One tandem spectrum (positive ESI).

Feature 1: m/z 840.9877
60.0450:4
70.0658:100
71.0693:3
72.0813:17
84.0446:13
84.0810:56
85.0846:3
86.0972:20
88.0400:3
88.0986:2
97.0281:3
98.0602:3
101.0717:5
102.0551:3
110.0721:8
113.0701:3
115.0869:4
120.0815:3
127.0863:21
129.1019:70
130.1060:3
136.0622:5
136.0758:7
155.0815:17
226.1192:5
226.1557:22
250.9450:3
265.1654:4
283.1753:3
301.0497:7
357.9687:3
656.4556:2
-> Low-mass fragments fit 155.0815 C7H11N2O2+, 136.0758 C8H10NO+, 86.0972 C5H12N+, 84.0810 C5H10N+, 84.0446 C4H6NO+, 72.0813 C4H10N+, 70.0658 C4H8N+. Often a marker: 86.0972 (leucine or isoleucine immonium), 84.0810 (lysine or pipecolate immonium), 70.0658 (proline immonium); isomers are possible.

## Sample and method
Study organism: Rattus norvegicus
Acquired on: Thermo Q Exactive HF-X Orbitrap
Method: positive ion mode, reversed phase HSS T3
Sample metadata: chromatography: Reversed phase; ACQUITY UPLC HSS T3 (100 x 2.1mm,1.8um); material: Rat H9C2 cell line
Dataset: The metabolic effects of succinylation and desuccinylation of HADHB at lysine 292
